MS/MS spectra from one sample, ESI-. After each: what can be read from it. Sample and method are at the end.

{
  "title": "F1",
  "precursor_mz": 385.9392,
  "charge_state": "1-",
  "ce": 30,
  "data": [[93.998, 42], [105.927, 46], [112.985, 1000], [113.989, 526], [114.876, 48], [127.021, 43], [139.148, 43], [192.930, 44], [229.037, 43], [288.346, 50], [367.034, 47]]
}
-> Reads as inorganic or metal-containing ion. This scan alone may not settle the call. Observed at 16.0 min.

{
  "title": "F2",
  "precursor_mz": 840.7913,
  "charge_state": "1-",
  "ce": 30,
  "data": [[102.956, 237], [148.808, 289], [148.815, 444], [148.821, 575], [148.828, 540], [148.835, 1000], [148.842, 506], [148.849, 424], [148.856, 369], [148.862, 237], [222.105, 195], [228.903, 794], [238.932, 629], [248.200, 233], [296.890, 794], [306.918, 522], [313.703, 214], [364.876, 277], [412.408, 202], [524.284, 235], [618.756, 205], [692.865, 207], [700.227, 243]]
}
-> Reads as salt cluster ion (C11H11O22Cl2Na12-). Observed at 15.9 min.

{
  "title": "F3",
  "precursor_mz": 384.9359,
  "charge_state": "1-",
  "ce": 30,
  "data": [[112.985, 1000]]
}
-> Reads as salt cluster ion (C6O6F9Na2-). Observed at 16.0 min.

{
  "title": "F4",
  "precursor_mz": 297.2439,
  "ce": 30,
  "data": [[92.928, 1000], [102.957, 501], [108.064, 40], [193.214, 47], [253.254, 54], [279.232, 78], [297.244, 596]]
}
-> Reads as inorganic or metal-containing ion. The spectrum may be mixed. Observed at 15.9 min.

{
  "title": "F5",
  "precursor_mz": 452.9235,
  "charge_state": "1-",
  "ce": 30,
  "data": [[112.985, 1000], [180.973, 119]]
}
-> Reads as salt cluster ion (C7H7O14Na6-). Observed at 16.0 min.

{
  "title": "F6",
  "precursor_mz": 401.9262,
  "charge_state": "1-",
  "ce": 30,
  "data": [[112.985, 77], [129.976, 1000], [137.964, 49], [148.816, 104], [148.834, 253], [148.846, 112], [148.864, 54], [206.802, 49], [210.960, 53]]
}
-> Reads as inorganic or metal-containing ion. Observed at 15.9 min.

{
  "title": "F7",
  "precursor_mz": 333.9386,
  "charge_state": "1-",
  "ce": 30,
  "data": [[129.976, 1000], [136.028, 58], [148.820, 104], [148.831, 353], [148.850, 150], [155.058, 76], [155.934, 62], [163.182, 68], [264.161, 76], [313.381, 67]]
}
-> Reads as inorganic or metal-containing ion. Observed at 16.0 min.

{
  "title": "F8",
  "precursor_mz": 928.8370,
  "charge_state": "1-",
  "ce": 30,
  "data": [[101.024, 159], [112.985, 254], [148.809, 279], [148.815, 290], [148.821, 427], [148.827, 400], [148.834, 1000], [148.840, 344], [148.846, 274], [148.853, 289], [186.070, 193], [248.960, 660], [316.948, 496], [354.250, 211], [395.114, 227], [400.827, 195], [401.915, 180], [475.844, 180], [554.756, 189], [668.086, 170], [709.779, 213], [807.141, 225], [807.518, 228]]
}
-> Reads as salt cluster ion (C14H10O24F6Na11-). This scan alone may not settle the call. Observed at 16.0 min.

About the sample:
Species: Helicoverpa armigera
Mass spectrometer: Thermo Fusion Tribrid Orbitrap
Time: early response (0.5-6 h)
Medium: artificial diet
Method: negative mode
Material: whole larvae
Treatment: artificial diet (control)
Sample: sample source: Early
Project: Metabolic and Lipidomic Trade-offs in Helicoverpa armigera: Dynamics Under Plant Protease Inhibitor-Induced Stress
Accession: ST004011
